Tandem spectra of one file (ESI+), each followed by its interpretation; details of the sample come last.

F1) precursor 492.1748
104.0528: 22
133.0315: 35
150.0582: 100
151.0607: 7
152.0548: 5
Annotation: Formula candidates: C17H34NO13S+ (92% of fragment height). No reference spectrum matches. Observed at 0.3 min.

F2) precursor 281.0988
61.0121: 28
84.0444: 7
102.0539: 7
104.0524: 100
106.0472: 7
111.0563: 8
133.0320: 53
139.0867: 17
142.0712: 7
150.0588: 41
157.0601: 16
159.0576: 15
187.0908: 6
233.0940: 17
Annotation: [M+H]+ of C10H20N2O3S2; probably H-met-met-oh, CSCCC(N)C(=O)NC(CCSC)C(=O)O or a near isomer. Likely class: Carboxylic acids and derivatives. (p = 0.77). Observed at 2.7 min.
Assigned peaks: 84.0444 = C4H6NO+; 102.0539 = C4H8NO2+; 104.0524 = C4H10NS+; 133.0320 = C5H9O2S+; 139.0867 = C7H11N2O+; 150.0588 = C5H12NO2S+; 157.0601 = C6H9N2O3+; 159.0576 = C6H11N2OS+; 187.0908 = C8H15N2OS+; 233.0940 = C9H17N2O3S+
Possible structures for C10H20N2O3S2 [M+H]+ (probability): H-met-met-oh, CSCCC(N)C(=O)NC(CCSC)C(=O)O (77%); not listed (23%)

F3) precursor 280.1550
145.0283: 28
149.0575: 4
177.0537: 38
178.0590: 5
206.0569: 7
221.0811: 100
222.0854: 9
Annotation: [M]+ of C15H22NO4, probably Feruloylcholine, COc1cc(C=CC(=O)OCC[N+](C)(C)C)ccc1O. Likely class: Cinnamic acids and derivatives. (p = 0.77). Observed at 2.9 min.
Assigned peaks: 145.0283 = C9H5O2+; 177.0537 = C10H9O3+ feruloyl acylium; 221.0811 = C12H13O4+ (*CCOC(=O)C=Cc1ccc(O)c(OC)c1)
Possible structures for C15H22NO4 [M]+ (probability): Feruloylcholine, COc1cc(C=CC(=O)OCC[N+](C)(C)C)ccc1O (77%); COc1ccc(C=CC(=O)OCC[N+](C)(C)C)cc1O (5%); not listed (18%)

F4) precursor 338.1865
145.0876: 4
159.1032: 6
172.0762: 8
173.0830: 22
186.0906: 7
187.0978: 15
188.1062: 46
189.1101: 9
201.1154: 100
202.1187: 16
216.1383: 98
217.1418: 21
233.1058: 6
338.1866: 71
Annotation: Best ion formula, uncertain: C20H24N3O2+. (p = 0.85). Observed at 3.8 min.
Assigned peaks: 172.0762 = C11H10NO+; 173.0830 = C11H11NO+•; 186.0906 = C12H12NO+; 188.1062 = C12H14NO+; 201.1154 = C13H15NO+•; 216.1383 = C14H18NO+; 233.1058 = C16H13N2+; 338.1866 = precursor

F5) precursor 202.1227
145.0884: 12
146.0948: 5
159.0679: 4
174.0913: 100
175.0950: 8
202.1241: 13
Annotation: Tentatively 6-ethoxy-2,4-dimethylquinoline, CCOc1ccc2nc(C)cc(C)c2c1 or a related isomer (C13H15NO, [M+H]+). Likely class: Quinolines and derivatives. (p = 0.50). Observed at 3.8 min.
Assigned peaks: 145.0884 = C10H11N+•; 174.0913 = C11H12NO+; 202.1241 = precursor
Possible structures for C13H15NO [M+H]+ (probability): 6-ethoxy-2,4-dimethylquinoline, CCOc1ccc2nc(C)cc(C)c2c1 (47%); not listed (53%)

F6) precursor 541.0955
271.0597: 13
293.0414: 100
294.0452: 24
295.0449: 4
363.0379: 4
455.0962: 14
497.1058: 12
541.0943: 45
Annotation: [M+Na]+ of C24H22O13; probably Malonylgenistin, O=C(O)CC(=O)OCC1OC(Oc2cc(O)c3c(=O)c(-c4ccc(O)cc4)coc3c2)C(O)C(O)C1O or a near isomer. (p = 0.75). Observed at 4.2 min.
Assigned peaks: 271.0597 = C15H11O5+; 293.0414 = C15H10NaO5+; 497.1058 = C23H22NaO11+; 541.0943 = precursor
Possible structures for C24H22O13 [M+Na]+ (probability): Malonylgenistin, O=C(O)CC(=O)OCC1OC(Oc2cc(O)c3c(=O)c(-c4ccc(O)cc4)coc3c2)C(O)C(O)C1O (23%); O=C(O)CC(=O)OCC1OC(Oc2cc(O)c3c(=O)cc(-c4ccc(O)cc4)oc3c2)C(O)C(O)C1O (16%); not listed (61%)

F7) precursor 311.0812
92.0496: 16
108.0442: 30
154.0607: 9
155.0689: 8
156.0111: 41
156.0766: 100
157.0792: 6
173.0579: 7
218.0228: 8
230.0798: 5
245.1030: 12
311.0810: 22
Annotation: [M+H]+ of C12H14N4O4S, probably Sulfadimethoxine, COc1cc(NS(=O)(=O)c2ccc(N)cc2)nc(OC)n1. Likely class: Benzene and substituted derivatives. (p = 0.79). Observed at 4.4 min.
Assigned peaks: 92.0496 = C6H6N+ (*c1ccc(N)cc1); 108.0442 = C6H6NO+; 154.0607 = C6H8N3O2+ (*Nc1cc(OC)nc(OC)n1); 156.0111 = C6H6NO2S+ (*S(=O)(=O)c1ccc(N)cc1); 156.0766 = C6H10N3O2+ (*Nc1cc(OC)nc(OC)n1); 218.0228 = C6H8N3O4S+ (*S(=O)(=O)Nc1cc(OC)nc(OC)n1); 245.1030 = C12H13N4O2+; 311.0810 = precursor
Possible structures for C12H14N4O4S [M+H]+ (probability): Sulfadimethoxine, COc1cc(NS(=O)(=O)c2ccc(N)cc2)nc(OC)n1 (79%); sulphamoprine, COc1cc(OC)nc(NS(=O)(=O)c2ccc(N)cc2)n1 (9%); Sulfadoxine, COc1ncnc(NS(=O)(=O)c2ccc(N)cc2)c1OC (5%); not listed (7%)

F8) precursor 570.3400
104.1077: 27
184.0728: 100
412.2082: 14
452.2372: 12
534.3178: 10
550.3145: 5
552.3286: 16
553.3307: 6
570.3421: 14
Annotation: Tentatively the lipid LPC 18:1;O3 (C26H52NO10P, [M+H]+). (p = 0.92). Observed at 4.6 min.
Assigned peaks: 104.1077 = C5H14NO+; 184.0728 = C5H15NO4P+; 412.2082 = C17H35NO8P+; 534.3178 = C26H49NO8P+; 552.3286 = C26H51NO9P+; 570.3421 = precursor

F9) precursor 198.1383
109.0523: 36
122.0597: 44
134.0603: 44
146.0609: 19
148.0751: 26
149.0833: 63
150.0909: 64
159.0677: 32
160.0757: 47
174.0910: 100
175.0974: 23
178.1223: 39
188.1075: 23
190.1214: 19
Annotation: Formula: undetermined. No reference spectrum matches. Observed at 4.9 min.

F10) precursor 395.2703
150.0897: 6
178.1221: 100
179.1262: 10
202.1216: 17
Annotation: C25H35N2O2+; most likely C25H34N2O2 as [M+H]+. No structure assigned. (p = 0.72). Observed at 4.9 min.
Assigned peaks: 178.1221 = C11H16NO+; 202.1216 = C13H16NO+

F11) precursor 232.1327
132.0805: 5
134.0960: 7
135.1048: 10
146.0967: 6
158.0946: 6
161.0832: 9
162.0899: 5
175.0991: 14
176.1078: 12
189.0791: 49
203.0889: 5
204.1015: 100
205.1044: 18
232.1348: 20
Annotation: C14H18NO2+; most likely C14H17NO2 as [M+H]+. No structure assigned. (p = 0.71). Observed at 5.3 min.
Assigned peaks: 132.0805 = C9H10N+; 134.0960 = C9H12N+; 146.0967 = C10H12N+; 175.0991 = C11H13NO+•; 176.1078 = C11H14NO+; 189.0791 = C11H11NO2+•; 204.1015 = C12H14NO2+; 232.1348 = precursor
Possible structures for C14H17NO2 [M+H]+ (probability): 6-ethoxy-2,2,4-trimethylquinolin-8-one, CCOC1=CC(=O)C2=NC(C)(C)C=C(C)C2=C1 (17%); not listed (83%)

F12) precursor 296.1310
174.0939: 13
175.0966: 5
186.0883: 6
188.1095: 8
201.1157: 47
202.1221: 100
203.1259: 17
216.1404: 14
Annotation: Formula candidates: C15H22NO3S+ (75% of fragment height). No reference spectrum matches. Observed at 5.3 min.

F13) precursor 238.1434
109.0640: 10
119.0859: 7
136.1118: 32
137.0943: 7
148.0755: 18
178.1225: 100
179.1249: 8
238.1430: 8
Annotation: C13H20NO3+; most likely C13H19NO3 as [M+H]+. No structure assigned. (p = 0.86). Observed at 5.4 min.
Assigned peaks: 109.0640 = C7H9O+; 119.0859 = C9H11+; 136.1118 = C9H14N+; 148.0755 = C9H10NO+; 178.1225 = C11H16NO+; 238.1430 = precursor

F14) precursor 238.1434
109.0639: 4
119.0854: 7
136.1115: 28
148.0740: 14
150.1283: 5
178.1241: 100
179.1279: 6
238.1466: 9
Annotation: Composition C13H20NO3+; not identified further. This scan alone may not settle the call. Observed at 5.4 min.

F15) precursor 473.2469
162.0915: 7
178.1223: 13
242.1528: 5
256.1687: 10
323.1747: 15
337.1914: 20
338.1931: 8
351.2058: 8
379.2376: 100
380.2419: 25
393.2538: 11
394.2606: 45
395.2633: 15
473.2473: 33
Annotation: Formula candidates: C26H37N2O4S+ (94% of fragment height). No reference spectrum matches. Observed at 5.8 min.

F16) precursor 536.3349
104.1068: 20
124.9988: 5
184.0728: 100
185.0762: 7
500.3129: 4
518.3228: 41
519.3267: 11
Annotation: C26H51NO8P+; most likely C26H50NO8P as [M+H]+. No structure assigned. Likely class: Glycerophospholipids. (p = 0.81). Observed at 5.8 min.
Assigned peaks: 104.1068 = C5H14NO+; 124.9988 = C2H6O4P+; 184.0728 = C5H15NO4P+; 500.3129 = C26H47NO6P+; 518.3228 = C26H49NO7P+

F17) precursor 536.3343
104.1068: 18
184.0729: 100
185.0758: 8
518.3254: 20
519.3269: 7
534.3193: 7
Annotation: C26H51NO8P+; most likely C26H50NO8P as [M+H]+. No structure assigned. Likely class: Glycerophospholipids. (p = 0.80). Observed at 5.9 min.
Assigned peaks: 104.1068 = C5H14NO+; 184.0729 = C5H15NO4P+; 518.3254 = C26H49NO7P+

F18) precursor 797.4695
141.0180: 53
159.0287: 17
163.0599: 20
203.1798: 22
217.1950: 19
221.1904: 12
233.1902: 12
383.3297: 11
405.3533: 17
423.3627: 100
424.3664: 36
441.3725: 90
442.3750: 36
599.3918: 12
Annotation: Tentatively Soyasaponin III, CC1(C)CC(O)C2(C)CCC3(C)C(=CCC4C5(C)CCC(OC6OC(C(=O)O)C(O)C(O)C6OC6OC(CO)C(O)C(O)C6O)C(C)(CO)C5CCC43C)C2C1 or a related isomer (C42H68O14, [M+H]+). Likely class: Prenol lipids. (p = 0.69). Observed at 5.9 min.
Assigned peaks: 141.0180 = C6H5O4+; 159.0287 = C6H7O5+; 163.0599 = C6H11O5+; 203.1798 = C15H23+; 217.1950 = C16H25+; 221.1904 = C15H25O+; 233.1902 = C16H25O+; 383.3297 = C27H43O+; 405.3533 = C30H45+; 423.3627 = C30H47O+; 441.3725 = C30H49O2+; 599.3918 = C36H55O7+
Possible structures for C42H68O14 [M+H]+ (probability): Soyasaponin III, CC1(C)CC(O)C2(C)CCC3(C)C(=CCC4C5(C)CCC(OC6OC(C(=O)O)C(O)C(O)C6OC6OC(CO)C(O)C(O)C6O)C(C)(CO)C5CCC43C)C2C1 (69%); CC1(C)CC2C3=CCC4C5(C)CCC(OC6OC(C(=O)O)C(O)C(O)C6OC6OC(CO)C(O)C(O)C6O)C(C)(CO)C5CCC4(C)C3(C)CCC2(C)CC1O (7%); not listed (24%)

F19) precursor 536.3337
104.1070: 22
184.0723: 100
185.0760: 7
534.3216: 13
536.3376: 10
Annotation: Likely the lipid PC 18:1 (C26H50NO8P, [M+H]+). (p = 0.87). Observed at 6.1 min.
Assigned peaks: 104.1070 = C5H14NO+; 184.0723 = C5H15NO4P+; 536.3376 = precursor

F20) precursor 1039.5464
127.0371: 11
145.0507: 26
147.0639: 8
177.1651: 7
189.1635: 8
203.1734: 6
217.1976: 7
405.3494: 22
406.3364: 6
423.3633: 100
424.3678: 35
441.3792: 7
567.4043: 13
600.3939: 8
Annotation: Tentatively 3-Rha(1-2)Ara(1-2)GluA-22-DDMP Soyasaponenol B (NMR), CC1=C(O)C(=O)CC(OC2CC(C)(C)CC3C4=CCC5C6(C)CCC(OC7OC(C(=O)O)C(O)C(O)C7OC7OCC(O)C(O)C7OC7OC(C)C(O)C(O)C7O)C(C)(CO)C6CCC5(C)C4(C)CCC23C)O1 or a related isomer (C53H82O20, [M+H]+). Likely class: Organooxygen compounds. This ion alone may not settle the call. (p = 0.53). Observed at 6.2 min.
Assigned peaks: 189.1635 = C14H21+; 405.3494 = C30H45+; 423.3633 = C30H47O+

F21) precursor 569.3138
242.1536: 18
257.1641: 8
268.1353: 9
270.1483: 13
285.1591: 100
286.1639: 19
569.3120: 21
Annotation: Best ion formula, uncertain: C34H41N4O4+. (p = 0.70). Observed at 6.4 min.
Assigned peaks: 242.1536 = C16H20NO+; 257.1641 = C16H21N2O+; 270.1483 = C17H20NO2+; 285.1591 = C17H21N2O2+; 569.3120 = precursor

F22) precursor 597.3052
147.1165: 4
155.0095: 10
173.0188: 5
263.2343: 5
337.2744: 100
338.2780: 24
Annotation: Tentatively the lipid LPI 18:2 (C27H49O12P, [M+H]+). (p = 0.67). Observed at 6.6 min.
Assigned peaks: 147.1165 = C11H15+; 155.0095 = C3H8O5P+; 337.2744 = C21H37O3+

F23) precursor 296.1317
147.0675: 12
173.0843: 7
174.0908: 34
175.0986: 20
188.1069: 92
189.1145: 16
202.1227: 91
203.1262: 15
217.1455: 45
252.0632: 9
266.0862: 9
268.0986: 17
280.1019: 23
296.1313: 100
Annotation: Formula candidates: C15H22NO3S+ (73% of fragment height). If right, neutral C15H21NO3S, [M+H]+. Under C15H22NO3S+: assigned ions: 268.0986 C13H18NO3S+, 202.1227 C13H16NO+, 188.1069 C12H14NO+, 174.0908 C11H12NO+. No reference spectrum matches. Observed at 6.8 min.

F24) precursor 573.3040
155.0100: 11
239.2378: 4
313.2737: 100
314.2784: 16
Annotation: Likely the lipid LPI 16:0 (C25H49O12P, [M+H]+). (p = 0.90). Observed at 6.8 min.
Assigned peaks: 155.0100 = C3H8O5P+; 239.2378 = C16H31O+; 313.2737 = C19H37O3+

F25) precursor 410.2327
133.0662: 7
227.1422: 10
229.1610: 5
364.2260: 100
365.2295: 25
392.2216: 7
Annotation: C25H32NO4+; most likely C25H31NO4 as [M+H]+. No structure assigned. (p = 0.89). Observed at 6.9 min.
Assigned peaks: 227.1422 = C16H19O+; 364.2260 = C24H30NO2+; 392.2216 = C25H30NO3+

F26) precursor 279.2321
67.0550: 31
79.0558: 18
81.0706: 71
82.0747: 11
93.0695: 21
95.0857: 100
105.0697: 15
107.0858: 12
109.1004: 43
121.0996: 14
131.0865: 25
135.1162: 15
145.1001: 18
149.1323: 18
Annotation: Likely the lipid FA 18:3 (C18H30O2, [M+H]+). (p = 0.81). Observed at 7.1 min.
Assigned peaks: 67.0550 = C5H7+; 81.0706 = C6H9+; 93.0695 = C7H9+; 95.0857 = C7H11+; 105.0697 = C8H9+; 107.0858 = C8H11+; 109.1004 = C8H13+; 131.0865 = C10H11+; 135.1162 = C10H15+; 145.1001 = C11H13+; 149.1323 = C11H17+

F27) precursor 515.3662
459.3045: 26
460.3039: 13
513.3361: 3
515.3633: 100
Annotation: Best ion formula, uncertain: C39H47+. (p = 0.64). Observed at 7.5 min.
Assigned peaks: 459.3045 = C35H39+; 515.3633 = precursor

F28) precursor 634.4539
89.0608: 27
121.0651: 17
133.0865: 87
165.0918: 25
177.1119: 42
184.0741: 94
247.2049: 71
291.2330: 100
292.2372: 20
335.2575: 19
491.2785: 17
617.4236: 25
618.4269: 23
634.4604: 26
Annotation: Small ions: 165.0918 C10H13O2+, 133.0865 C6H13O3+, 121.0651 C8H9O+. Often a marker: 133.0865 (polyethylene glycol unit); isomers are possible. Formula: undetermined. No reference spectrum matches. Observed at 7.6 min.

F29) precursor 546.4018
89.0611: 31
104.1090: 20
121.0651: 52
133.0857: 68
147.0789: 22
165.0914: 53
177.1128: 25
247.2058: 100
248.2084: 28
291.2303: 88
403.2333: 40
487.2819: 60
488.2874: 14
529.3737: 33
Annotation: Tentatively CCCCCCCCCc1ccc(OCCOCCOCCOCCOCCOCCOCCO)cc1 or a related isomer (C29H52O8, [M+NH4]+). (p = 0.52). Observed at 7.6 min.
Assigned peaks: 121.0651 = C8H9O+; 165.0914 = C10H13O2+; 247.2058 = C17H27O+; 291.2303 = C19H31O2+; 403.2333 = C20H35O8+; 529.3737 = C29H53O8+
Possible structures for C29H52O8 [M+NH4]+ (probability): CCCCCCCCCc1ccc(OCCOCCOCCOCCOCCOCCOCCO)cc1 (24%); CCCCCCC(C)(C)c1ccc(OCCOCCOCCOCCOCCOCCOCCO)cc1 (21%); CCCCCCCCCc1ccccc1OCCOCCOCCOCCOCCOCCOCCO (4%); not listed (51%)

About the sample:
Source given for the study: food metagenome
Instrument: maXis
Material: food
Method: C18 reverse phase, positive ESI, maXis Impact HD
Extract: ethanol-water
Study: GFOP - Food - Plate1-26;28
Tags: Food, Global FoodOmics, GFOP, Beverage
